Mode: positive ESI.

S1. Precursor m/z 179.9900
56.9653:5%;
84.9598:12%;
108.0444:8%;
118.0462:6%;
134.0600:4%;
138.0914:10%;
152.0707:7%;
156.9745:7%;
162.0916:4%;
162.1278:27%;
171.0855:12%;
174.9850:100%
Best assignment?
Reads as inorganic or metal-containing ion. A better scan would help confirm this. Estimated probability 0.77. Observed at 42 s.

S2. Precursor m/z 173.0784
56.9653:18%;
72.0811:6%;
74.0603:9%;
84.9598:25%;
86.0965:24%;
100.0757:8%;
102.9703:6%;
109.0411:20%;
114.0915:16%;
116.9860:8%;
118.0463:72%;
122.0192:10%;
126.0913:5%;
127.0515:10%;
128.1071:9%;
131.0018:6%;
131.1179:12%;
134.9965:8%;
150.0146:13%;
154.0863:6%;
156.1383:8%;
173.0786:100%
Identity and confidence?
Small ions: 100.0757 C5H10NO+. No confident formula. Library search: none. Observed at 43 s.

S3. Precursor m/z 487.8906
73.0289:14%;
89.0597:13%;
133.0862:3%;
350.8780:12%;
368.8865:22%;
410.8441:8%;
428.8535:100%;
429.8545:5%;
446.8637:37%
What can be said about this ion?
Reads as inorganic or metal-containing ion. Estimated probability 0.80. Observed at 44 s.

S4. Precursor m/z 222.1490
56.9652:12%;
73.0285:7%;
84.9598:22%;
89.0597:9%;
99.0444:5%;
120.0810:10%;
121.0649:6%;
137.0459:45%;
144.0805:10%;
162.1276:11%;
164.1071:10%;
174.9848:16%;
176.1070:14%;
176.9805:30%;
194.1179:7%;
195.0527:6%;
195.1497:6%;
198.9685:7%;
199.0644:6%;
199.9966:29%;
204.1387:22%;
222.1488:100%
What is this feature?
Tentative composition C13H20NO2+. Observed at 44 s.

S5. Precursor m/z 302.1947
62.0605:6% C2H8NO+;
81.0700:7% C6H9+;
84.0810:6% C5H10N+;
86.0965:4%;
102.0914:100% C5H12NO+;
123.1169:28% C9H15+;
128.1070:5% C7H14NO+;
144.1022:3%;
191.0594:3%;
257.0361:3%;
302.1958:51% C15H28NO5+ (precursor)
Identity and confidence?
[M+H]+ of C15H27NO5; best candidate, uncertain: CC1(C)CC(OC(=O)CCC(=O)O)CC(C)(C)N1CCO. Estimated probability 0.69. Observed at 45 s.
Chance of each structure for C15H27NO5 [M+H]+: CC1(C)CC(OC(=O)CCC(=O)O)CC(C)(C)N1CCO: 69%; not listed: 31%

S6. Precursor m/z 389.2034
84.0810:1% C5H10N+;
86.0964:2% C5H12N+;
87.0441:2% C4H7O2+;
89.0598:27% C4H9O2+;
90.0630:1%;
133.0860:17%;
146.0925:7% C5H12N3O2+;
177.1119:5% C8H17O4+;
199.0648:3%;
217.0744:3%;
245.0695:4%;
306.8989:1%;
319.9048:2%;
320.9003:1%;
337.9142:1%;
347.9003:2%;
348.8968:1%;
365.9105:3%;
366.9049:1%;
370.8824:4%;
371.2290:2%;
389.2035:100% C16H29N4O7+ (precursor)
Identity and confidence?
Ion C16H29N4O7+, likely [M+H]+ of C16H28N4O7; structure open. A better scan would help confirm this. Estimated probability 0.85. Observed at 45 s.

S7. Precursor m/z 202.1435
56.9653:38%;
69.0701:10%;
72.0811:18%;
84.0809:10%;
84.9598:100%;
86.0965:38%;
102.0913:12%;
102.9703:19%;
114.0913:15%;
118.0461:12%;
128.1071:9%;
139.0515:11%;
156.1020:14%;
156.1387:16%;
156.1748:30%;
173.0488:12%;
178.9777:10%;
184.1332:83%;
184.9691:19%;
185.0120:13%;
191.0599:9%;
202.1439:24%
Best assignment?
Ion C10H20NO3+, likely [M+H]+ of C10H19NO3; structure open. Observed at 46 s.

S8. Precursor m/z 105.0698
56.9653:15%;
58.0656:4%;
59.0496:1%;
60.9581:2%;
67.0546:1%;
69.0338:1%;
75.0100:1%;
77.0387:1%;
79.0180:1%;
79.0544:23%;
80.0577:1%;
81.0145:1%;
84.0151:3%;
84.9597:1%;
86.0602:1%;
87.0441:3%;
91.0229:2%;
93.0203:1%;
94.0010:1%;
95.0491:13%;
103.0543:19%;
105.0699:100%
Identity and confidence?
The ion is C8H9+. Observed at 46 s.

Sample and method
Species: Homo sapiens
Instrument: Q Exactive
Study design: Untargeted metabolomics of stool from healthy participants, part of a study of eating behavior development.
Method: C18 RP-UHPLC, Q Exactive, positive mode
Material: stool
Extract: ethanol-water (9:1)
Clinical group: healthy
Project: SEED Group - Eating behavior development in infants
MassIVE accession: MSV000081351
